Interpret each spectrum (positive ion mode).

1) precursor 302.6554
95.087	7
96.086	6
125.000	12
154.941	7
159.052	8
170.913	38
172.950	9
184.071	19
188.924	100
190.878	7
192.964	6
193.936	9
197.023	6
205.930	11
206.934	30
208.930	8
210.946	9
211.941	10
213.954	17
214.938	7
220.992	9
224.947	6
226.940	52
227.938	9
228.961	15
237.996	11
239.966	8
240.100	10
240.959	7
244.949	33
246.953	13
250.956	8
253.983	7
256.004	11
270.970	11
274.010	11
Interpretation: Reads as inorganic or metal-containing ion. Elutes at 7.5 min.

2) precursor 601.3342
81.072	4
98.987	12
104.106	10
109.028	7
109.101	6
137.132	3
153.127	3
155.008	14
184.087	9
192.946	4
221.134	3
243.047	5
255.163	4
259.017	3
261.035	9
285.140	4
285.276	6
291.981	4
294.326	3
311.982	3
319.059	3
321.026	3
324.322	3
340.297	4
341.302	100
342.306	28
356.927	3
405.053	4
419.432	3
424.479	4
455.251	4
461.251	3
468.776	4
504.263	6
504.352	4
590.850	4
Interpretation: Ion formula probably C27H54O12P+. A better scan would help confirm this. Elutes at 7.6 min.

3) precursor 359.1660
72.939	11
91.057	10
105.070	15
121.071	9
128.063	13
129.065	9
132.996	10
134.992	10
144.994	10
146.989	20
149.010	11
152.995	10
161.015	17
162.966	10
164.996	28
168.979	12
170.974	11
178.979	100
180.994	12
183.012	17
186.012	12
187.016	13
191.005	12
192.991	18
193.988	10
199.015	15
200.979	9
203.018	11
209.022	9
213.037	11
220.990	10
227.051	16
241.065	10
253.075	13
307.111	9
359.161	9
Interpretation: Fragments with one fitting formula: 129.065 C5H9N2O2+, 105.070 C8H9+. Elutes at 8.5 min.

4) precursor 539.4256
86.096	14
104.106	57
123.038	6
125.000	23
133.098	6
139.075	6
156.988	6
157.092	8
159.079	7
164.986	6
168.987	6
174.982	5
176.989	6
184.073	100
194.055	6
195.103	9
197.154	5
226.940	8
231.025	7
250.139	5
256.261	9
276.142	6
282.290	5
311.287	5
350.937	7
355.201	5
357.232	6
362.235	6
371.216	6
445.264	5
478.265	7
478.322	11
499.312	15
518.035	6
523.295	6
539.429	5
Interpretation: Likely formula C28H60NO6P ([M+H]+, ion C28H61NO6P+). What was isolated is the M+1 isotope of that ion. Elutes at 8.5 min.

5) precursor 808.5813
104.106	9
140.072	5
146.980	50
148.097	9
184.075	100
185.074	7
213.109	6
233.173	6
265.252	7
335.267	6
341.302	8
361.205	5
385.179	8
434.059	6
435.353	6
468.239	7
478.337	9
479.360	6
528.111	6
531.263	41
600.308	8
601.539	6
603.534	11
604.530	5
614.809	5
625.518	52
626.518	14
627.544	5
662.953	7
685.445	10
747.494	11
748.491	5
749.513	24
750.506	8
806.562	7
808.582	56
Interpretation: Fragments: 750.506 C42H73NO8P+, 749.513 C43H74O8P+, 603.534 C39H71O4+, 184.075 C12H10NO+, 148.097 C6H14NO3+, 104.106 C5H14NO+. Likely the lipid PC 38:5 (C46H82NO8P, [M+H]+). Elutes at 8.6 min.

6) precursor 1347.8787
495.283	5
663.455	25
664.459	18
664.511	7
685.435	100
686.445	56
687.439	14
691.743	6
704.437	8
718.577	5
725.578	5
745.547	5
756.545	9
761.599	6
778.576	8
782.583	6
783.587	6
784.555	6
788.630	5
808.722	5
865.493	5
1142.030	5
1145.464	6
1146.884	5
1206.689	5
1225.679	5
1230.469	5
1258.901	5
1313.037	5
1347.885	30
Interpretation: Ion formula probably C84H126NaO8P2+. This ion alone may not settle the call. Much of the strong signal is not assigned to this ion. Elutes at 8.7 min.

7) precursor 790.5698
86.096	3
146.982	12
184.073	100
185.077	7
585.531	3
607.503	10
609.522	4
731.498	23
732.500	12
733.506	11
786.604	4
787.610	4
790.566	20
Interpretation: Losses from the precursor: C3H9N to 731.498. Main product ions: 731.498 C41H73NaO7P+, 146.982 C2H5NaO4P+. Ion formula probably C44H82NNaO7P+. Elutes at 9.1 min.

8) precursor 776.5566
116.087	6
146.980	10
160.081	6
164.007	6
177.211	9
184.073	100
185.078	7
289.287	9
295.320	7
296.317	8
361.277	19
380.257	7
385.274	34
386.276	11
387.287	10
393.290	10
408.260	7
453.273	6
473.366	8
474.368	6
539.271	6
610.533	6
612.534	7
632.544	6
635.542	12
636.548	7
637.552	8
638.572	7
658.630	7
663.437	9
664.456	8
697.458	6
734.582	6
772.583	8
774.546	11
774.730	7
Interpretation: Main product ions: 635.542 C43H71O3+, 385.274 C25H37O3+, 184.073 C5H15NO4P+. Ion formula probably C45H79NO7P+. Elutes at 9.3 min.

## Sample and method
Sample origin: Homo sapiens
Instrument: maXis
Study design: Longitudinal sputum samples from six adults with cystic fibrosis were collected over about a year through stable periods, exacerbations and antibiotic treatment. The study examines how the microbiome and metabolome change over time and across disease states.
Extract: ethyl acetate and methanol
Clinical group: cystic fibrosis
Method: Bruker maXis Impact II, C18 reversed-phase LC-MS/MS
Material: sputum
Dataset: Longitudinal CF Sputum Samples
Tags: Cystic Fibrosis
MassIVE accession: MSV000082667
